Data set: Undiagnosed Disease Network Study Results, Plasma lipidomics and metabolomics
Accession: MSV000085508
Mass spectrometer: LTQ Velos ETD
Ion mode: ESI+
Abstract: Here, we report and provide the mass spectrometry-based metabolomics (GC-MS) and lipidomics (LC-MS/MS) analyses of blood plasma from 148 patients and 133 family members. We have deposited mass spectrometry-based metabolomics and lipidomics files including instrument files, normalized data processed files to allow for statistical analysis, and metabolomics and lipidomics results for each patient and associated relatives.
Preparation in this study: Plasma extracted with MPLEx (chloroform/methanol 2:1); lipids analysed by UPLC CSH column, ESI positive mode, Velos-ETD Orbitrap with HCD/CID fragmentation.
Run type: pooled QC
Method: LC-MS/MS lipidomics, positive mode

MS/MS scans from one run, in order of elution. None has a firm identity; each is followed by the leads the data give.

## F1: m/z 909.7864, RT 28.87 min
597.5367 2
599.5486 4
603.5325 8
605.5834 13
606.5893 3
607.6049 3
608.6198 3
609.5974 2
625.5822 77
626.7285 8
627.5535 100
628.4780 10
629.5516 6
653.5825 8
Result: Tentative composition C57H106NaO6+.
Assigned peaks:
653.5825 = C42H78NaO3+
629.5516 = C41H73O4+
627.5535 = C38H75O6+
605.5834 = C38H78NaO3+

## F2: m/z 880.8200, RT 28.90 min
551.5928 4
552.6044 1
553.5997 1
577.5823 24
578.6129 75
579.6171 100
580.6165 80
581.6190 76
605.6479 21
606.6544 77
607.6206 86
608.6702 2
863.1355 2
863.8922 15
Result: Tentative composition C55H108NO6+. The selected precursor is its M+2 isotope peak.

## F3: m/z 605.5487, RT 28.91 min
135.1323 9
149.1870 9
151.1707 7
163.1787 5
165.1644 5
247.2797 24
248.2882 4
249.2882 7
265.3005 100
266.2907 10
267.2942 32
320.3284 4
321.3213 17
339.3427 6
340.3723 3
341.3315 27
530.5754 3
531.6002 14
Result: Tentative composition C39H73O4+. This scan alone may not settle the call. Much of the strong signal is not assigned to this ion.

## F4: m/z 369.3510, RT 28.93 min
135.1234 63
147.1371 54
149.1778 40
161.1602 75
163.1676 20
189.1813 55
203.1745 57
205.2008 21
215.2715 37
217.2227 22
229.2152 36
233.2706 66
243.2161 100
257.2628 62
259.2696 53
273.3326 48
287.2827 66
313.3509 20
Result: Composition C27H45+; not identified further. This scan alone may not settle the call. Much of the strong signal is not assigned to this ion.

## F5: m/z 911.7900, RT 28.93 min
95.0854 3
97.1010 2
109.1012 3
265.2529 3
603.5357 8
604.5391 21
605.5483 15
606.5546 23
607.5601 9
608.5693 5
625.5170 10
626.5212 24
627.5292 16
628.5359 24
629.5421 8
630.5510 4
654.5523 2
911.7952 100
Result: Tentative composition C57H106NaO6+. The selected precursor is its M+2 isotope peak.

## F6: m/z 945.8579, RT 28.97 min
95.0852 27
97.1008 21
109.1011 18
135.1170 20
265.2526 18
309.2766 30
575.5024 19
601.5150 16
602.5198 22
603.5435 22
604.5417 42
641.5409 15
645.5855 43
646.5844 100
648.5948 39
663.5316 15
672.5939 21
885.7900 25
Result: Tentative composition C59H113N2O6+. This ion alone may not settle the call.
Assigned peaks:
885.7900 = C57H105O6+ (loss of C2H8N2)
672.5939 = C43H78NO4+
663.5316 = C39H71N2O6+
648.5948 = C41H78NO4+
604.5417 = C39H72O4+•
601.5150 = C34H69N2O6+
575.5024 = C37H67O4+
265.2526 = C18H33O+
135.1170 = C10H15+
109.1011 = C8H13+
97.1008 = C7H13+
95.0852 = C7H11+

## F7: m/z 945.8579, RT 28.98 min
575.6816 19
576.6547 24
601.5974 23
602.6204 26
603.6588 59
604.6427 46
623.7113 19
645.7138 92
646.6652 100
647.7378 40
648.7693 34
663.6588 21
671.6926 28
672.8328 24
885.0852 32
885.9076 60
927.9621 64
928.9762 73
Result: Tentative composition C59H113N2O6+. This ion alone may not settle the call.

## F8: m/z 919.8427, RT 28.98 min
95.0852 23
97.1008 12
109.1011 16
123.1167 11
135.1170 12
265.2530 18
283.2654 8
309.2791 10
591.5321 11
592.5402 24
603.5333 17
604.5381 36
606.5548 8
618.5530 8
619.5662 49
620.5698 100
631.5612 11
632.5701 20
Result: Tentative composition C57H111N2O6+. This ion alone may not settle the call.
Assigned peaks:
631.5612 = C36H75N2O6+
619.5662 = C40H75O4+
603.5333 = C39H71O4+
591.5321 = C33H71N2O6+
309.2791 = C20H37O2+
265.2530 = C18H33O+
135.1170 = C10H15+
123.1167 = C9H15+
109.1011 = C8H13+
97.1008 = C7H13+
95.0852 = C7H11+

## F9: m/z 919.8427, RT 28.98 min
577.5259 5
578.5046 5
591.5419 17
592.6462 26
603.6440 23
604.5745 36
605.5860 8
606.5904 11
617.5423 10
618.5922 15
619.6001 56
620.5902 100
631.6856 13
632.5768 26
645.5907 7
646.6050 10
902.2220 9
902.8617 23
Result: Tentative composition C57H111N2O6+. This ion alone may not settle the call.

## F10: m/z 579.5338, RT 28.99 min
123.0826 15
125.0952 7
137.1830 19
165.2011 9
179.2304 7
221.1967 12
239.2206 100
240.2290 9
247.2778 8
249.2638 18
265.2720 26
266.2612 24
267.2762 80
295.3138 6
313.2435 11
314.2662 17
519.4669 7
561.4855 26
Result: Composition C37H71O4+; not identified further. This scan alone may not settle the call.

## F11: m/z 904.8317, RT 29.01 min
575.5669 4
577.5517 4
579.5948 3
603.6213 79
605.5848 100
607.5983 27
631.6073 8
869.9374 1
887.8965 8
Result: Tentative composition C57H110NO6+.

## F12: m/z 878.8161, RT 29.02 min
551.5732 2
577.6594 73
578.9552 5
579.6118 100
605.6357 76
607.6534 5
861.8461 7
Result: Composition C55H108NO6+; not identified further. This scan alone may not settle the call.

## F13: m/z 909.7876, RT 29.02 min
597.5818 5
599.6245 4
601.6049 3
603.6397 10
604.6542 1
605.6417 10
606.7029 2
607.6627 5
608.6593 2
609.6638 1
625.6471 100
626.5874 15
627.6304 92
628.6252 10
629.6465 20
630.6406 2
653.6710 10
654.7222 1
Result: Likely formula C57H106O6 ([M+Na]+, ion C57H106NaO6+). Likely class: Glycerolipids. This scan alone may not settle the call.
Assigned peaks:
627.6304 = C40H83O4+
625.6471 = C41H85O3+
597.5818 = C38H77O4+

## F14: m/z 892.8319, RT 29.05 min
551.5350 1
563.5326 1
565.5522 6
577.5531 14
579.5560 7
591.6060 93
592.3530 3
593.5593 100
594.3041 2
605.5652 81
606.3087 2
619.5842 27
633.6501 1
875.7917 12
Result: Composition C56H110NO6+; not identified further.

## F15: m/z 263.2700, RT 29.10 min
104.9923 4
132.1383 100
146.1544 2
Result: Tentative composition C14H35N2O2+.
Assigned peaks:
132.1383 = C7H18NO+

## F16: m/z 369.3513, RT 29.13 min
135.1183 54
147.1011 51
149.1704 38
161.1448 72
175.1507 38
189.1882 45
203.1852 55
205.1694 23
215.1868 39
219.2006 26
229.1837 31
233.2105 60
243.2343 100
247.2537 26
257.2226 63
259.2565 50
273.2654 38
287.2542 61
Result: Tentative composition C27H45+. This scan alone may not settle the call. Much of the strong signal is not assigned to this ion.

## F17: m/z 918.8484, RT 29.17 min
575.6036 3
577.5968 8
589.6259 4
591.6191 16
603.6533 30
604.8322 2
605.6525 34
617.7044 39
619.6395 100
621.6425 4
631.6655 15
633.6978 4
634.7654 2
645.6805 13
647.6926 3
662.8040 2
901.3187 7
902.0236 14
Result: Tentative composition C58H112NO6+.

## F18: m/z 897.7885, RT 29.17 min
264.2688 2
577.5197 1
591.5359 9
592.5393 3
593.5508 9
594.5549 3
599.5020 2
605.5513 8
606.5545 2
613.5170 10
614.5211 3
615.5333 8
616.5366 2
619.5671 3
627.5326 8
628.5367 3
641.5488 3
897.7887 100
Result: Likely formula C56H106O6 ([M+Na]+, ion C56H106NaO6+). Likely class: Glycerolipids.
Assigned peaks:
897.7887 = C56H106NaO6+ (precursor)
641.5488 = C40H74NaO4+
627.5326 = C39H72NaO4+
619.5671 = C40H75O4+
613.5170 = C38H70NaO4+
605.5513 = C39H73O4+
599.5020 = C37H68NaO4+
593.5508 = C38H73O4+
591.5359 = C38H71O4+
577.5197 = C37H69O4+

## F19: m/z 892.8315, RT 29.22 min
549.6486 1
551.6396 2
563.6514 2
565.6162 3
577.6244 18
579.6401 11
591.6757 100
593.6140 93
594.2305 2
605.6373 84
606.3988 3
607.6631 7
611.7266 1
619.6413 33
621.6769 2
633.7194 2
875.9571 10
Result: Composition C56H110NO6+; not identified further. This scan alone may not settle the call.

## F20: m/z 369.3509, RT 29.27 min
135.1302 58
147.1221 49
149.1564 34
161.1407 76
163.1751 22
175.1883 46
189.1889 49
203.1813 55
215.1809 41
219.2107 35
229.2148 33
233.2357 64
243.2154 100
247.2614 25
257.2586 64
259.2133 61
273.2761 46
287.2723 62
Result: Tentative composition C27H45+. This scan alone may not settle the call. Much of the strong signal is not assigned to this ion.

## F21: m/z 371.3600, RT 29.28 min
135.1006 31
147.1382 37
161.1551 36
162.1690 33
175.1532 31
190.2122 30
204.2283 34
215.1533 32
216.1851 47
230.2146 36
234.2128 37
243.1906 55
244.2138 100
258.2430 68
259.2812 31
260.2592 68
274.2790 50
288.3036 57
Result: Fragments with one fitting formula: 147.1382 C8H19O2+.

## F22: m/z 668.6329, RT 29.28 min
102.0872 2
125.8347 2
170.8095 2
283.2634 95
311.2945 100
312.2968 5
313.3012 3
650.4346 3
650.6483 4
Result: Tentative composition C45H82NO2+.
Assigned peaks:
311.2945 = C20H39O2+
283.2634 = C18H35O2+
Possible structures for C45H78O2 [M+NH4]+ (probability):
CCCCCC=CCC=CCCCCCCCC(=O)OC1CCC2(C)C(CCC3C2CCC2(C)C(C(C)CCCC(C)C)CCC32)C1 (28%)
CCCCCCC=CCCCCCCCC(=O)OC1CCC2(C)C(=CCC3C2CCC2(C)C(C(C)CCC(CC)C(C)C)CCC32)C1 (11%)
CCCCCCCCCCCCCCCCC(=O)OC1CCC2(C)C(=CCC3C2CCC2(C)C(C(C)C=CC(C)C(C)C)CCC32)C1 (6%)
none of these (55%)

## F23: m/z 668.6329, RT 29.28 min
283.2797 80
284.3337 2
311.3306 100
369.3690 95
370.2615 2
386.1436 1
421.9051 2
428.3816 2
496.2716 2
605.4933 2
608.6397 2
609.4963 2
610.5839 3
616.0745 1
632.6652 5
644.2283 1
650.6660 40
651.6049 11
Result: Tentative composition C45H82NO2+. This scan alone may not settle the call.

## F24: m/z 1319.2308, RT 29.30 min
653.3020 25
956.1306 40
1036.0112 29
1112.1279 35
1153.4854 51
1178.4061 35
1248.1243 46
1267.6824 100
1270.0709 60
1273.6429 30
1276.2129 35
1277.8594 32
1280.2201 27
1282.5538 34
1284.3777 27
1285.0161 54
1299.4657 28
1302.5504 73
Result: Composition C90H160NO4+; not identified further. This ion alone may not settle the call. Much of the strong signal is not assigned to this ion.

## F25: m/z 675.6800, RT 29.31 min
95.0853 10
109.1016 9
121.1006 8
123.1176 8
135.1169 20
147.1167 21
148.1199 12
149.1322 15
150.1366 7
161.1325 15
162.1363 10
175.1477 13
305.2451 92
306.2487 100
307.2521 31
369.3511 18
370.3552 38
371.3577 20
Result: Fragments with one fitting formula: 161.1325 C12H17+, 149.1322 C11H17+, 147.1167 C11H15+, 135.1169 C10H15+, 121.1006 C9H13+, 109.1016 C8H13+, 95.0853 C7H11+.
